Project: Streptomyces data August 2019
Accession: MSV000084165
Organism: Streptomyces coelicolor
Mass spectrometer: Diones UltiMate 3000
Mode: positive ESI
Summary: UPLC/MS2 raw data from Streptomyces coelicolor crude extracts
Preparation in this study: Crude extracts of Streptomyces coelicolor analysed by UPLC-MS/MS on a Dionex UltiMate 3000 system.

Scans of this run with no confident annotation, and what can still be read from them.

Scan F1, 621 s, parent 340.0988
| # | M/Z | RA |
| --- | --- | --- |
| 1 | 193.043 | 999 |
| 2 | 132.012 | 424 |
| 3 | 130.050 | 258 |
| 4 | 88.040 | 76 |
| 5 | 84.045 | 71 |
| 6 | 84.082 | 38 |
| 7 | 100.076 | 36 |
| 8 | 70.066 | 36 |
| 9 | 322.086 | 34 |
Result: Fragments with one fitting formula: 88.040 C3H6NO2+, 84.045 C4H6NO+. Formula: undetermined. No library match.

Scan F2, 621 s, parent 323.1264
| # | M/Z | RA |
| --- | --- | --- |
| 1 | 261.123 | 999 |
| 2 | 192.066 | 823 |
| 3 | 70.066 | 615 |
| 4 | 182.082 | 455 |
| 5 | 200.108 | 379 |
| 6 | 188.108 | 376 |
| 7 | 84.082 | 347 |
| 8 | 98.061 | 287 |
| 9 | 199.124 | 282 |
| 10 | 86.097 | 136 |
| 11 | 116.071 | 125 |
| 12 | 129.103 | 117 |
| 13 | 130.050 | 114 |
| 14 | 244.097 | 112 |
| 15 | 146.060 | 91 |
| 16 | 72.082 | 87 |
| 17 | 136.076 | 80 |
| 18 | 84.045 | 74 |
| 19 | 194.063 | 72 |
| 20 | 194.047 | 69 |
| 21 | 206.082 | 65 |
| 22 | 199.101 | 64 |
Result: Fragments with one fitting formula: 130.050 C5H8NO3+, 116.071 C5H10NO2+, 86.097 C5H12N+, 84.082 C5H10N+, 84.045 C4H6NO+, 72.082 C4H10N+, 70.066 C4H8N+. Formula: undetermined. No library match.

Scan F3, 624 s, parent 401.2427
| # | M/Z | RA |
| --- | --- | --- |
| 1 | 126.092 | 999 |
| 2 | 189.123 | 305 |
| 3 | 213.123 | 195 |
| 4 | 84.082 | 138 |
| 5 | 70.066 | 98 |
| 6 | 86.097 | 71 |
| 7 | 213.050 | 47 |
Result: Fragments with one fitting formula: 86.097 C5H12N+, 84.082 C5H10N+, 70.066 C4H8N+. Formula: undetermined. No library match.

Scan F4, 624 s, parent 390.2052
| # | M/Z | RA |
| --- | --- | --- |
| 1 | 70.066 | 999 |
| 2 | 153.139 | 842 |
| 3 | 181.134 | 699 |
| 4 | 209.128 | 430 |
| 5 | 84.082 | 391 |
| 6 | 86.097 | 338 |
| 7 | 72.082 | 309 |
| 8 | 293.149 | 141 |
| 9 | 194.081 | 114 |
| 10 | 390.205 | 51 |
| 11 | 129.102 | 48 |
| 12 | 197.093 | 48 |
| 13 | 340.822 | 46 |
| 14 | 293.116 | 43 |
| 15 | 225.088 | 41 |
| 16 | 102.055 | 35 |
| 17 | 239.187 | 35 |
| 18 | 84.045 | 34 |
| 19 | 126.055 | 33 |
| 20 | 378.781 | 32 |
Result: Fragments with one fitting formula: 86.097 C5H12N+, 84.082 C5H10N+, 72.082 C4H10N+, 70.066 C4H8N+. Formula: undetermined. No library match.

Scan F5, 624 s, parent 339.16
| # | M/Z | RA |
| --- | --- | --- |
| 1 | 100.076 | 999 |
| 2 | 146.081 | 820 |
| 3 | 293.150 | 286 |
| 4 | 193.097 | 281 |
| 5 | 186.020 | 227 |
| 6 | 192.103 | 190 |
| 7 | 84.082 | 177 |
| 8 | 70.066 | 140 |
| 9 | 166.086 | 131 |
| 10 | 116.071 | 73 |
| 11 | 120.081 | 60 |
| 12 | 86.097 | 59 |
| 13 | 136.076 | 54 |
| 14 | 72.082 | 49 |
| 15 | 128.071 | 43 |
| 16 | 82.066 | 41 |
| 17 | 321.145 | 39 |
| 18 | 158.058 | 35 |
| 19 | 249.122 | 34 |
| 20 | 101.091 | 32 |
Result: Fragments with one fitting formula: 146.081 C6H12NO3+, 116.071 C5H10NO2+, 86.097 C5H12N+, 84.082 C5H10N+, 70.066 C4H8N+. Formula: undetermined. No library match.

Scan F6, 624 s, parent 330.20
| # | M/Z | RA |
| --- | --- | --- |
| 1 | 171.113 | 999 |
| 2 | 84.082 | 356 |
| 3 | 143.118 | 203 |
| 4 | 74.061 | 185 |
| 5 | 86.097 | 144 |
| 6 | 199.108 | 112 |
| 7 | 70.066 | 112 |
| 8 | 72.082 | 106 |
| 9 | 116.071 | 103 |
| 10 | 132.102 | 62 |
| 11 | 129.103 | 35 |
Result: Fragments with one fitting formula: 116.071 C5H10NO2+, 86.097 C5H12N+, 84.082 C5H10N+, 74.061 C3H8NO+, 72.082 C4H10N+, 70.066 C4H8N+. Formula: undetermined. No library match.

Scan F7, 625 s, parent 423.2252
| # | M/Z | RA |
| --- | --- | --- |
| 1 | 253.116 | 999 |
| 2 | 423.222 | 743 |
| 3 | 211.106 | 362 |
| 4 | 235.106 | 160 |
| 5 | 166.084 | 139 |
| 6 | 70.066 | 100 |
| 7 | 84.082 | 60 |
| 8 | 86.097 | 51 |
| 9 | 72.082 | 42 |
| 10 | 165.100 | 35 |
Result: Fragments with one fitting formula: 86.097 C5H12N+, 84.082 C5H10N+, 70.066 C4H8N+. Formula: undetermined. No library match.

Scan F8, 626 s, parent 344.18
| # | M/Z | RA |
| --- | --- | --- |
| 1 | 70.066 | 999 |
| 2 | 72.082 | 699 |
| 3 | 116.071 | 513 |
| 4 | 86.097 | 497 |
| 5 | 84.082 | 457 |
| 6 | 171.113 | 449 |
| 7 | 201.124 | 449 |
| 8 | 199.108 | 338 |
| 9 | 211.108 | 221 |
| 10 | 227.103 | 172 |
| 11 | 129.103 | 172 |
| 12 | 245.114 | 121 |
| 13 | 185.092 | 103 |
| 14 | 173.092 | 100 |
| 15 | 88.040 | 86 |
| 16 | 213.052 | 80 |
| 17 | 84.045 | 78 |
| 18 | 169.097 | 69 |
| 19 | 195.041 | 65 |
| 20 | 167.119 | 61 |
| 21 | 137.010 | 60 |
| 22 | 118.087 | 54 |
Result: Fragments with one fitting formula: 118.087 C5H12NO2+, 116.071 C5H10NO2+, 88.040 C3H6NO2+, 86.097 C5H12N+, 84.082 C5H10N+, 84.045 C4H6NO+, 72.082 C4H10N+, 70.066 C4H8N+. Formula: undetermined. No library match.
